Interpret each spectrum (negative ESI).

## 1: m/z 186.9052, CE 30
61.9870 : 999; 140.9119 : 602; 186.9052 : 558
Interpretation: Reads as inorganic or metal-containing ion. Eluted at 136 s.

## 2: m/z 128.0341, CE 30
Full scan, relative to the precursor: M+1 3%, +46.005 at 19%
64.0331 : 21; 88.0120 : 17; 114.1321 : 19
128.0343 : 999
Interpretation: Best ion formula, uncertain: C5H6NO3-. This scan alone may not settle the call. Eluted at 125 s.

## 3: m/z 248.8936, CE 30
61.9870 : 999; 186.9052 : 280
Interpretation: Reads as inorganic or metal-containing ion. Eluted at 134 s.

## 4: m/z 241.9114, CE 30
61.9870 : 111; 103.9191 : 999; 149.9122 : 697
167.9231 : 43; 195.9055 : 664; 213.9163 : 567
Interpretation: Reads as inorganic or metal-containing ion. The spectrum may be mixed. Eluted at 156 s.

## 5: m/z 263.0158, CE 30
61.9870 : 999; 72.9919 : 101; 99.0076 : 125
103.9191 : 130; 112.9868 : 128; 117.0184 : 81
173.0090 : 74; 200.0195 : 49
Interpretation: Best ion formula, uncertain: C7H7N2O9-. Eluted at 135 s.
Annotated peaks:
m/z 72.9919 C2HO3-
m/z 99.0076 C4H3O3-
m/z 112.9868 C4HO4-
m/z 117.0184 C4H5O4-
m/z 173.0090 C6H5O6-

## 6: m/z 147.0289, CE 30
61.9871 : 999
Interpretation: Best ion formula, uncertain: C5H7O5-. Another ion of the same compound would help confirm this. Much of the strong signal is not assigned to this ion. The spectrum may be mixed. Eluted at 122 s.

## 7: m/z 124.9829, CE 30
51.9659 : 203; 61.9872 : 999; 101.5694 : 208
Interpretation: Reads as inorganic or metal-containing ion. This scan alone may not settle the call. Eluted at 157 s.

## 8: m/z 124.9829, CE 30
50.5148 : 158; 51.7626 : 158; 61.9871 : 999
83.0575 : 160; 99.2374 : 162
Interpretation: Reads as inorganic or metal-containing ion. This scan alone may not settle the call. Eluted at 153 s.

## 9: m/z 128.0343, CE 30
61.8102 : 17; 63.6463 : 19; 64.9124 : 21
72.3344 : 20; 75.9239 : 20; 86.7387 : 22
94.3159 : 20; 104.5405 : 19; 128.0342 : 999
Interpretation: Composition C5H6NO3-; not identified further. This scan alone may not settle the call. Eluted at 157 s.

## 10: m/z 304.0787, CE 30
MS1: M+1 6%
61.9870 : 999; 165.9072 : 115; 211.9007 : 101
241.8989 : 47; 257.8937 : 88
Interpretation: Ranked ion formulas (unconfirmed): C10H14N3O8- (37% of fragment height). Eluted at 142 s.

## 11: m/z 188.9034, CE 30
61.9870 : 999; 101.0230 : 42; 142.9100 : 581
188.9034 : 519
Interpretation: Reads as inorganic or metal-containing ion. Eluted at 133 s.

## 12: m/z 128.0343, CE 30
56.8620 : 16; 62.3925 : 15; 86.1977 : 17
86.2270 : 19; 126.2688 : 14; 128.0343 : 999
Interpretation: Composition C5H6NO3-; not identified further. This scan alone may not settle the call. Eluted at 154 s.

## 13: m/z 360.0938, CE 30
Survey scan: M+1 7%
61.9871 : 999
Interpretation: Ranked ion formulas (unconfirmed): C14H18NO10- (65% of fragment height); C18H18NO5S- (72% of fragment height). Eluted at 124 s.

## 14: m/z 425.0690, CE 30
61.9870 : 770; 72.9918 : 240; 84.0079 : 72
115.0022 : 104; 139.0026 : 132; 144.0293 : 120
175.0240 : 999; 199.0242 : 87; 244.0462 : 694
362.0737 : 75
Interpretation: Ranked ion formulas (unconfirmed): C14H21N2O9S2- (100% of fragment height). Fragments with one fitting formula: 115.0022 C4H3O4-, 84.0079 C3H2NO2-, 72.9918 C2HO3-. Eluted at 158 s.

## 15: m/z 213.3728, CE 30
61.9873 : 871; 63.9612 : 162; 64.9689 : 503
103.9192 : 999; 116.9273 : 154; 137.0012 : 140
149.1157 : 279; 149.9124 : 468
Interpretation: Reads as inorganic or metal-containing ion. Eluted at 131 s.

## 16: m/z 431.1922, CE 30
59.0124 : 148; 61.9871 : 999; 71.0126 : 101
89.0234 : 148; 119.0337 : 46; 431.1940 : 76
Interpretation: Composition C20H31O10-; not identified further. Much of the strong signal is not assigned to this ion. Eluted at 130 s.

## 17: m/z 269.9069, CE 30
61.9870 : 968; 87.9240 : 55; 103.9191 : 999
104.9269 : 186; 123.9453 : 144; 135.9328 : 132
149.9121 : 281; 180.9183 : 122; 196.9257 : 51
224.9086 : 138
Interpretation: Reads as inorganic or metal-containing ion. Eluted at 156 s.

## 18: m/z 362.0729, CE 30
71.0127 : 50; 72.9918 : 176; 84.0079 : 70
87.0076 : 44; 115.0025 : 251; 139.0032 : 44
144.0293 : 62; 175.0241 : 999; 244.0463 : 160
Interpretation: Best ion formula, uncertain: C13H16NO11-. Eluted at 158 s.
Annotated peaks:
m/z 71.0127 C3H3O2-
m/z 72.9918 C2HO3-
m/z 84.0079 C3H2NO2-
m/z 87.0076 C3H3O3-
m/z 115.0025 C4H3O4-
m/z 144.0293 C5H6NO4-
m/z 175.0241 C6H7O6-
m/z 244.0463 C9H10NO7-

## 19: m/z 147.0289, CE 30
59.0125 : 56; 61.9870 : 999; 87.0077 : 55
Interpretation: Best ion formula, uncertain: C5H7O5-. Another ion of the same compound would help confirm this. Much of the strong signal is not assigned to this ion. The spectrum may be mixed. Eluted at 132 s.

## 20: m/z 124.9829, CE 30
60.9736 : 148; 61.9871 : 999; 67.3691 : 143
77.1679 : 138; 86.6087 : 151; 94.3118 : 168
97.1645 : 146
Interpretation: Reads as inorganic or metal-containing ion. This scan alone may not settle the call. Eluted at 164 s.

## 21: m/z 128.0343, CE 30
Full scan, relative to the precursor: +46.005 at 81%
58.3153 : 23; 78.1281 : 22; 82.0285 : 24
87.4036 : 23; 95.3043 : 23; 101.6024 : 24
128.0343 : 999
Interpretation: Best ion formula, uncertain: C5H6NO3-. This scan alone may not settle the call. Eluted at 132 s.

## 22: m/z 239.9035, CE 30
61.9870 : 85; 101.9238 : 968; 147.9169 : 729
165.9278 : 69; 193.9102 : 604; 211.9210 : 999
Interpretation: Reads as inorganic or metal-containing ion. Eluted at 125 s.

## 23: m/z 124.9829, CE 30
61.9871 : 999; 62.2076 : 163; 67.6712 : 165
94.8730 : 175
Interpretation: Reads as inorganic or metal-containing ion. This scan alone may not settle the call. Eluted at 160 s.

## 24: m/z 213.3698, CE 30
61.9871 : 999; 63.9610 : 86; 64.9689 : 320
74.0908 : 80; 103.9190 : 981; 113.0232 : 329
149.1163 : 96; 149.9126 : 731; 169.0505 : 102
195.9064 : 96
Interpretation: Reads as inorganic or metal-containing ion. Eluted at 135 s.

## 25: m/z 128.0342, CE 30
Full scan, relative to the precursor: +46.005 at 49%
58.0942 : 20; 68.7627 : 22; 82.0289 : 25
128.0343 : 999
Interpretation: Composition C5H6NO3-; not identified further. This scan alone may not settle the call. Eluted at 128 s.

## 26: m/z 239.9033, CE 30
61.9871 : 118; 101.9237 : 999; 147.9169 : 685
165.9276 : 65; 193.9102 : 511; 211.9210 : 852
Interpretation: Reads as inorganic or metal-containing ion. Eluted at 153 s.

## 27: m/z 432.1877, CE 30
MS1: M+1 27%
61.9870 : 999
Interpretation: Best ion formula, uncertain: C19H30NO10-. This scan alone may not settle the call. Eluted at 123 s.

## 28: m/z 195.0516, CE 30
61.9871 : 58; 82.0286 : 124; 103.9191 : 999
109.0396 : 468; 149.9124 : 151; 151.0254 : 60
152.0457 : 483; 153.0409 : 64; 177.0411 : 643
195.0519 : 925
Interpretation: Best ion formula, uncertain: C7H7N4O3-. Eluted at 157 s.
Structure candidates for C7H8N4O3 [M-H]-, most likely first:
CC(=O)C=Nc1c(N)[nH]c(=O)[nH]c1=O (in silico), p=0.15
not listed, p=0.85
Annotated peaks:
m/z 82.0286 C4H4NO-
m/z 109.0396 C5H5N2O-
m/z 151.0254 C5H3N4O2-
m/z 152.0457 C6H6N3O2-
m/z 153.0409 C5H5N4O2-
m/z 177.0411 C7H5N4O2-
m/z 195.0519 C7H7N4O3- (precursor)

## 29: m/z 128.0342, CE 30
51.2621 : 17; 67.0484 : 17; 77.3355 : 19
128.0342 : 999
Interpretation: Composition C5H6NO3-; not identified further. This scan alone may not settle the call. Eluted at 161 s.

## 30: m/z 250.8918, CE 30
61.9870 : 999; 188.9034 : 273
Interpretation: Reads as inorganic or metal-containing ion. Eluted at 126 s.

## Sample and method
Source: Arabidopsis thaliana
Acquired on: Thermo Q Exactive HF hybrid Orbitrap
Sample: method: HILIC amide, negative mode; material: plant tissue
Dataset: Arabidopsis Nit1 knockout metabolomics
Accession: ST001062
